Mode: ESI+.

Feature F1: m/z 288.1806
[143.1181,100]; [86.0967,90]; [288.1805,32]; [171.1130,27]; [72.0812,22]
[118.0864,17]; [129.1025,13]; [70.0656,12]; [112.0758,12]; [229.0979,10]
Likely formula C14H25NO5 ([M+H]+, ion C14H26NO5+). This scan alone may not settle the call. Estimated probability 0.83. Retention 1.8 min.
Peaks:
  288.1805 = precursor
  118.0864 = C5H12NO2+
  112.0758 = C6H10NO+
  86.0967 = C5H12N+
  72.0812 = C4H10N+
  70.0656 = C4H8N+

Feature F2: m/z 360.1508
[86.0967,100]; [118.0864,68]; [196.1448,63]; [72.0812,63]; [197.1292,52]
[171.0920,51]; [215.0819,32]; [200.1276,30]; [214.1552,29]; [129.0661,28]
Small ions: 118.0864 C5H12NO2+, 86.0967 C5H12N+, 72.0812 C4H10N+. No formula scored well. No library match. Retention 1.6 min.

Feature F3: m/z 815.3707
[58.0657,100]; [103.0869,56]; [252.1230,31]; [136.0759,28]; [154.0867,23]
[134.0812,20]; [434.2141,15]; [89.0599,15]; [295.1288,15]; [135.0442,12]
Small ions: 134.0812 C5H12NO3+, 103.0869 C4H11N2O+, 89.0599 C4H9O2+, 58.0657 C3H8N+. No formula scored well. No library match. Retention 1.7 min.

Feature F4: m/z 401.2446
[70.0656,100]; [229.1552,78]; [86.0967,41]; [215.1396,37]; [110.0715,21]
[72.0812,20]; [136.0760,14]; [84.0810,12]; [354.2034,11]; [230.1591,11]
Small ions: 86.0967 C5H12N+, 84.0810 C5H10N+, 72.0812 C4H10N+, 70.0656 C4H8N+. Formula candidates: C23H33N2O4+, score 0.14. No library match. Retention 1.7 min.

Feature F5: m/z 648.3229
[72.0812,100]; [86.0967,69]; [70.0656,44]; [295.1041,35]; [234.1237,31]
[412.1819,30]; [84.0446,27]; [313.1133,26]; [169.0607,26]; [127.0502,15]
Small ions: 169.0607 C7H9N2O3+, 86.0967 C5H12N+, 84.0446 C4H6NO+, 72.0812 C4H10N+, 70.0656 C4H8N+. No formula scored well. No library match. Retention 1.7 min.

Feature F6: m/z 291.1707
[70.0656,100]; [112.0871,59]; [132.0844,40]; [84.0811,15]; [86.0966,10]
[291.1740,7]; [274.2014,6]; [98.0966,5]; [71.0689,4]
Small ions: 98.0966 C6H12N+, 86.0966 C5H12N+, 84.0811 C5H10N+, 70.0656 C4H8N+. No formula scored well. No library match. Retention 1.9 min.

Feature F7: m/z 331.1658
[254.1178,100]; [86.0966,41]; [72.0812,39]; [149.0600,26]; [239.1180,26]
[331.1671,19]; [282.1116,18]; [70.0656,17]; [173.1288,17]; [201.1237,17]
Formula candidates: C18H23N2O4+, score 0.76. If right, neutral C18H22N2O4, [M+H]+. If C18H23N2O4+: fragment formulas: 282.1116 C17H16NO3+, 254.1178 C16H16NO2+, 239.1180 C15H15N2O+, 201.1237 C9H17N2O3+, 173.1288 C8H17N2O2+, 149.0600 C9H9O2+, 86.0966 C5H12N+, 72.0812 C4H10N+, 70.0656 C4H8N+. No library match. Retention 2.0 min.

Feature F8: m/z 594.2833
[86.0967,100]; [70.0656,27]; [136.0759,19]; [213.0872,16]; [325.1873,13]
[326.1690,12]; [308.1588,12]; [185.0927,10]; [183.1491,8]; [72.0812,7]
Small ions: 86.0967 C5H12N+, 72.0812 C4H10N+, 70.0656 C4H8N+. No formula scored well. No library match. Retention 1.8 min.

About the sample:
Species: Mus musculus
MS platform: Q Exactive
Sample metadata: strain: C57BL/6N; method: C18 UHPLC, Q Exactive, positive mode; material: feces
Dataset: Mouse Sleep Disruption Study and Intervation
